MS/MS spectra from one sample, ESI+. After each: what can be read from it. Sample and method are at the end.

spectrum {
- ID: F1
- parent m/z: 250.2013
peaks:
57.034 | 1.000 = C3H5O+ (C9H23NO3 lost)
59.050 | 0.421 = C3H7O+ (C9H21NO3 lost)
71.909 | 0.073
81.070 | 0.085 = C6H9+ (C6H19NO4 lost)
123.066 | 0.072 = C4H11O4+ (C8H17N lost)
126.984 | 0.084
141.121 | 0.085
149.969 | 0.067
149.976 | 0.093
149.984 | 0.103
149.998 | 0.077
150.006 | 0.093
157.123 | 0.152 = C9H17O2+ (C3H11NO2 lost)
169.184 | 0.077
}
C12H28NO4+; most likely C12H24O4 as [M+NH4]+. No structure assigned. Estimated probability 0.78. RT 4.9 min. Collision energy 35.
Possible structures for C12H24O4 [M+NH4]+ (probability): C=CCOCC(C)OCC(C)OCC(C)O 0.24; 2-[2-(2-prop-2-enoxypropoxy)propoxy]propan-1-ol, C=CCOC(C)COC(C)COC(C)CO 0.10; something else 0.66

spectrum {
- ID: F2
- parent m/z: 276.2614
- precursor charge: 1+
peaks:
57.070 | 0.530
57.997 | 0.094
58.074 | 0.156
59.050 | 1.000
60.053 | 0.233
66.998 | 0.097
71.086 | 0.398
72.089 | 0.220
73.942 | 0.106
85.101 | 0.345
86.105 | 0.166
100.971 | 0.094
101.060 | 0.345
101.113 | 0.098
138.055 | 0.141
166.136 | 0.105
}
C16H35O3+; most likely C16H34O3 as [M+H]+. No structure assigned. The selected precursor is its M+1 isotope peak. Estimated probability 0.91. RT 5.0 min. Collision energy 35.

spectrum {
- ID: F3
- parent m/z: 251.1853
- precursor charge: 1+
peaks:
50.662 | 0.046
57.034 | 0.150 = C3H5O+ (C9H22O4 lost)
59.050 | 1.000 = C3H7O+ (C9H20O4 lost)
88.606 | 0.049
97.520 | 0.046
146.163 | 0.056
}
Composition C12H27O5+; not identified further. Estimated probability 0.91. RT 5.0 min. Collision energy 35.
Possible structures for C12H26O5 [M+H]+ (probability): Tetrapropylene glycol, CC(O)COC(C)COC(C)COC(C)CO 0.40; CC(O)COC(C)COCC(C)OCC(C)O 0.20; CCC(O)OC(C)COCC(C)OC(O)CC 0.07; something else 0.33

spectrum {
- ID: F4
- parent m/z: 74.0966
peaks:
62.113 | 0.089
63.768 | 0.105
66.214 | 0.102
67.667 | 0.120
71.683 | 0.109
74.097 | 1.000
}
Composition C4H12N+; not identified further. This scan alone may not settle the call. RT 5.0 min. Collision energy 35.

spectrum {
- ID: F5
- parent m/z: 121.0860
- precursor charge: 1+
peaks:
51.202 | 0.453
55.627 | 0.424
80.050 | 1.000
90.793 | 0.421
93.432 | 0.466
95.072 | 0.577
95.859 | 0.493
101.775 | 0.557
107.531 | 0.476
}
Tentative composition C5H13O3+. Some main peaks are unassigned, so the spectrum may be mixed. RT 5.0 min. Collision energy 35.

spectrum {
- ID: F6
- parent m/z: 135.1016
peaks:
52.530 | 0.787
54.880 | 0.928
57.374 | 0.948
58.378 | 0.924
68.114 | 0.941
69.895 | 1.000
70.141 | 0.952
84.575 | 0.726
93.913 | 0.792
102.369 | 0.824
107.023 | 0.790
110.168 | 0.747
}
Tentative composition C6H15O3+. Some main peaks are unassigned, so the spectrum may be mixed. RT 5.0 min. Collision energy 35.

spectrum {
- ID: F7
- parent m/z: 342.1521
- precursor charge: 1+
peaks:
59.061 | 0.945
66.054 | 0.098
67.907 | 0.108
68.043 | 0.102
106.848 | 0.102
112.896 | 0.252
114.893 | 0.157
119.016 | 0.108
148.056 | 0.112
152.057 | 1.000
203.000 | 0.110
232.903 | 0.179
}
Ranked ion formulas (unconfirmed): C12H28N3O4S2+ (score 0.09, explains 47%). RT 5.0 min. Collision energy 35.

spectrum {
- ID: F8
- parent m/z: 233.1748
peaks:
57.034 | 1.000 = C3H5O+ (C9H20O3 lost)
59.050 | 0.369 = C3H7O+ (C9H18O3 lost)
71.103 | 0.063
85.857 | 0.062
95.241 | 0.061
112.710 | 0.071
173.534 | 0.172
}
Composition C12H25O4+; not identified further. Estimated probability 0.96. RT 5.0 min. Collision energy 35.
Possible structures (probability): Tetrapropylene glycol, CC(O)COC(C)COC(C)COC(C)CO as [M+H-H2O]+ 0.04; 3-[3-(3-prop-2-enoxypropoxy)propoxy]propan-1-ol, C=CCOCCCOCCCOCCCO as [M+H]+ 0.03; CC=COC(C)COCC(C)OCC(C)O as [M+H]+ (in silico) 0.03; something else 0.90

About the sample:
Organism or sample type: Vibrio cholerae
Mass spectrometer: Thermo Fusion Orbitrap
Method: hilic pos
Material: bacterial cells
Strain: N16961 background
Run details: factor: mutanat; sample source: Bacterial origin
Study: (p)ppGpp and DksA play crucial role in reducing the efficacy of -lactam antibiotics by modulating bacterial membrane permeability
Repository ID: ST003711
